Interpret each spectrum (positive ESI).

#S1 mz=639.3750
- W, 0-5%: 133.0858; 231.1131 [C13H15N2O2+]
- M, 5-25%: 55.0547 [C4H7+]; 83.0856 [C6H11+]; 89.0597; 126.0913 [C7H12NO+]; 180.1017 [C10H14NO2+]; 245.1286 [C14H17N2O2+]; 285.1595 [C17H21N2O2+]; 289.1538 [C16H21N2O3+]; 329.1491 [C18H21N2O4+]; 345.1768; 469.2542; 594.3387
- S, 25-60%: 301.1540 [C17H21N2O3+]; 343.1653 [C19H23N2O4+]; 593.3336 [C33H45N4O6+ loss of C2H6O]
- VS, 60-100%: 344.1732 [C19H24N2O4+•]; 468.2495 [C26H34N3O5+]
Call: Best ion formula, uncertain: C35H51N4O7+. Likely class: Tetrapyrroles and derivatives. Confidence 0.77. RT = 260 s

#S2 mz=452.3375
- M, 5-25%: 255.1741; 259.1798; 435.3116 [C26H43O5+ loss of NH3]
- S, 25-60%: 81.0699 [C6H9+]; 89.0595; 93.0699 [C7H9+]; 107.0855 [C8H11+]; 109.1013 [C8H13+]; 110.0715; 113.0959 [C7H13O+]; 119.0855 [C9H11+]; 131.0854 [C10H11+]; 141.0658; 145.1013 [C11H13+]; 159.1170 [C12H15+]; 229.1588 [C16H21O+]; 363.2682 [C26H35O+ loss of H11NO4]; 417.2998 [C26H41O4+ loss of H2O + NH3]
- VS, 60-100%: 95.0855 [C7H11+]; 146.0964 [C10H12N+]; 381.2791 [C26H37O2+ loss of H9NO3]; 399.2900 [C26H39O3+ loss of 2 H2O + NH3]
Call: Likely formula C26H45NO5 ([M+H]+, ion C26H46NO5+). A better scan would help confirm this. Confidence 0.85. RT = 269 s

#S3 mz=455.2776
- W, 0-5%: 81.0700 [C6H9+]; 87.0441 [C4H7O2+]; 89.0599; 93.0699 [C7H9+]; 103.0752 [C5H11O2+]; 107.0852 [C8H11+]; 115.0754 [C6H11O2+]; 119.0856 [C9H11+]; 121.1014 [C9H13+]; 133.0862; 142.9387; 145.1012 [C11H13+]; 159.1167 [C12H15+]; 199.1703 [C12H23O2+]; 215.1281 [C11H19O4+]; 229.0762; 333.1734; 351.1846; 447.3528
- M, 5-25%: 59.0496 [C3H7O+]; 131.0704 [C6H11O3+]
- VS, 60-100%: 455.2769 [C26H40NaO5+ precursor]
Call: Best ion formula, uncertain: C26H40NaO5+. This ion alone may not settle the call. Confidence 0.89. RT = 256 s

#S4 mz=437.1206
- W, 0-5%: 391.1768
- M, 5-25%: 175.1116 [C12H15O+]; 235.1328 [C14H19O3+]; 260.0652; 317.1358; 377.1572; 406.0977
- S, 25-60%: 437.1206 [C22H22NaO8+ precursor]
- VS, 60-100%: 405.0947 [C21H18NaO7+ loss of CH4O]
Call: Best ion formula, uncertain: C22H22NaO8+. Confidence 0.87. RT = 265 s

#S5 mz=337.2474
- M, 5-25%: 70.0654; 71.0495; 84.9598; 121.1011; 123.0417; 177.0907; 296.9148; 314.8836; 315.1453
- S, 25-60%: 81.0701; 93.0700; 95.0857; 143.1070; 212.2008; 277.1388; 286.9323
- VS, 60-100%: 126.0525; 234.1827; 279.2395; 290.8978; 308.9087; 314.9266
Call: Small ions: 143.1070 C8H15O2+, 121.1011 C9H13+, 95.0857 C7H11+, 93.0700 C7H9+, 81.0701 C6H9+, 71.0495 C4H7O+, 70.0654 C4H8N+. Possible markers: 70.0654 (proline immonium). RT = 257 s

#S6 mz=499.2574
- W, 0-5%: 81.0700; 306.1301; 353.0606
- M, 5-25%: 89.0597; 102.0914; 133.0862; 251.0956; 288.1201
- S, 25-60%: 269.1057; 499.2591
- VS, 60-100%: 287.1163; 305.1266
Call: Small ions: 102.0914 C5H12NO+, 89.0597 C4H9O2+. RT = 264 s

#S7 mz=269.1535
- M, 5-25%: 55.0546 [C4H7+]; 79.0541 [C6H7+]; 109.1009 [C8H13+]; 135.1166 [C10H15+]; 222.0850; 231.0906
- S, 25-60%: 57.0703 [C4H9+]; 69.0701 [C5H9+]; 81.0699 [C6H9+]; 84.9597; 93.0699 [C7H9+]; 95.0857 [C7H11+]; 105.0697 [C8H9+]; 107.0853 [C8H11+]; 121.1009 [C9H13+]; 149.0955 [C10H13O+]; 220.1306; 238.1415; 245.1300; 247.1454
- VS, 60-100%: 56.9652; 269.1517 [C18H21O2+ precursor]
Call: Best ion formula, uncertain: C18H21O2+. Confidence 0.57. RT = 269 s

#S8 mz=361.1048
- W, 0-5%: 56.9652; 67.0547 [C5H7+]; 81.0700 [C6H9+]; 93.0698 [C7H9+]; 95.0853 [C7H11+]; 101.0235 [C4H5O3+]; 107.0853 [C8H11+]; 109.1013 [C8H13+]; 121.1012 [C9H13+]; 163.0746 [C10H11O2+]; 165.0909 [C10H13O2+]; 191.0815; 216.1016
- M, 5-25%: 55.0547 [C4H7+]; 83.0857 [C6H11+]; 105.0702 [C8H9+]; 123.0805 [C8H11O+]; 126.0914; 183.1015; 320.9013; 338.9100
- VS, 60-100%: 361.1049 [C20H18NaO5+ precursor]
Call: Best ion formula, uncertain: C20H18NaO5+. Confidence 0.57. RT = 259 s.
Ranked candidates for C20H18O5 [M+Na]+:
  2-(6-ethyl-2-oxo-4-phenylchromen-7-yl)oxypropanoic acid, CCc1cc2c(-c3ccccc3)cc(=O)oc2cc1OC(C)C(=O)O 0.07
  CCc1cc(=O)oc2c(C)c(OC(C(=O)O)c3ccccc3)ccc12 0.06
  ethyl 2-(2-oxo-3-phenylchromen-7-yl)oxypropanoate, CCOC(=O)C(C)Oc1ccc2cc(-c3ccccc3)c(=O)oc2c1 0.04
  none of these 0.83

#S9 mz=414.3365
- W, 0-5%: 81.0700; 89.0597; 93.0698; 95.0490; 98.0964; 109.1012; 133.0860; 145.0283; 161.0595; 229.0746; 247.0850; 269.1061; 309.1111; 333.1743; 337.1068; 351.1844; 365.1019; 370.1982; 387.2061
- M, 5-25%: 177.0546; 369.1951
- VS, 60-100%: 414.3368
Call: Ion formula C27H44NO2+; adduct and structure open. A better scan would help confirm this. RT = 265 s

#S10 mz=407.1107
- M, 5-25%: 67.0543 [C5H7+]; 69.0702 [C5H9+]; 79.0544 [C6H7+]; 93.0698 [C7H9+]; 95.0855 [C7H11+]; 109.1010 [C8H13+]; 119.0858 [C9H11+]; 121.1011 [C9H13+]; 131.0851 [C10H11+]; 133.1011; 145.1008 [C11H13+]; 177.0538 [C10H9O3+]; 209.1169; 249.1838; 287.1158; 305.1257; 353.2481
- S, 25-60%: 81.0701 [C6H9+]; 107.0853 [C8H11+]; 149.0963 [C10H13O+]; 407.1156
- VS, 60-100%: 375.0836 [C20H16NaO6+ loss of CH4O]
Call: Best ion formula, uncertain: C21H20NaO7+. Confidence 0.57. RT = 263 s

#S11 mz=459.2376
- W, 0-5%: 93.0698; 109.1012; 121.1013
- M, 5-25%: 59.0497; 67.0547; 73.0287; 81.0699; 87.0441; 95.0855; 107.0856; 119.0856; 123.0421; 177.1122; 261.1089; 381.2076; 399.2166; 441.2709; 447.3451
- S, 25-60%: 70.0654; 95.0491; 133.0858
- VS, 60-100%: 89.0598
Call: Neutral losses: C2H4O2 to 399.2166. Small ions: 119.0856 C9H11+, 107.0856 C8H11+, 95.0855 C7H11+, 95.0491 C6H7O+, 89.0598 C4H9O2+, 87.0441 C4H7O2+, 81.0699 C6H9+, 73.0287 C3H5O2+, 70.0654 C4H8N+, 67.0547 C5H7+, 59.0497 C3H7O+. Possible markers: 89.0598 (polyethylene glycol unit), 70.0654 (proline immonium). RT = 256 s

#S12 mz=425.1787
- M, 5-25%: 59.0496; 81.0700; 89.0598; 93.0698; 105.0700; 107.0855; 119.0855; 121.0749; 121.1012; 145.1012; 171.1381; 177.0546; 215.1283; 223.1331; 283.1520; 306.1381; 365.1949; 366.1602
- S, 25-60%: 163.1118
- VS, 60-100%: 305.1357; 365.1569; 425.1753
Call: Candidate ion formulas, none certain: C25H29O4S+, score 0.20; C19H30NaO9+, score 0.17. Neutral losses: C2H4O2 to 365.1569. Small ions: 171.1381 C10H19O2+, 163.1118 C11H15O+, 145.1012 C11H13+, 121.1012 C9H13+, 119.0855 C9H11+, 107.0855 C8H11+, 105.0700 C8H9+, 93.0698 C7H9+, 89.0598 C4H9O2+, 81.0700 C6H9+, 59.0496 C3H7O+. RT = 257 s

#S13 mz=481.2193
- M, 5-25%: 74.0606; 95.0858 [C7H11+]; 107.0858 [C8H11+]; 109.1013 [C8H13+]; 121.1016 [C9H13+]; 133.1016; 144.0447; 282.9037; 433.0441; 434.2086 [C25H31NaO5+•]; 435.2113; 459.0620; 459.2052
- S, 25-60%: 81.0702 [C6H9+]; 87.0443 [C4H7O2+]; 90.9767; 133.0649 [C9H9O+]; 133.0859; 309.1233; 310.1287
- VS, 60-100%: 89.0598; 481.2134
Call: Best ion formula, uncertain: C26H34NaO7+. This ion alone may not settle the call. Confidence 0.66. RT = 267 s

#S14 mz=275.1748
- W, 0-5%: 95.0856 [C7H11+]; 171.0332
- M, 5-25%: 151.0945; 189.0435; 207.0539; 234.9519
- S, 25-60%: 122.0965 [C8H12N+]
- VS, 60-100%: 150.0915 [C9H12NO+]
Call: Best ion formula, uncertain: C16H23N2O2+. Confidence 0.63. RT = 262 s

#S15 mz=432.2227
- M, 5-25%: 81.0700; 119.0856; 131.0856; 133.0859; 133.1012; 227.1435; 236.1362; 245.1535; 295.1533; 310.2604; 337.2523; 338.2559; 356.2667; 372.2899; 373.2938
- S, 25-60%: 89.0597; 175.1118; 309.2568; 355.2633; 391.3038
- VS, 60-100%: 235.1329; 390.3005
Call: Best ion formula, uncertain: C20H34NO9+. Much of the strong signal is not assigned to this ion. RT = 268 s

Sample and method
Species: Homo sapiens
MS platform: Q Exactive
Study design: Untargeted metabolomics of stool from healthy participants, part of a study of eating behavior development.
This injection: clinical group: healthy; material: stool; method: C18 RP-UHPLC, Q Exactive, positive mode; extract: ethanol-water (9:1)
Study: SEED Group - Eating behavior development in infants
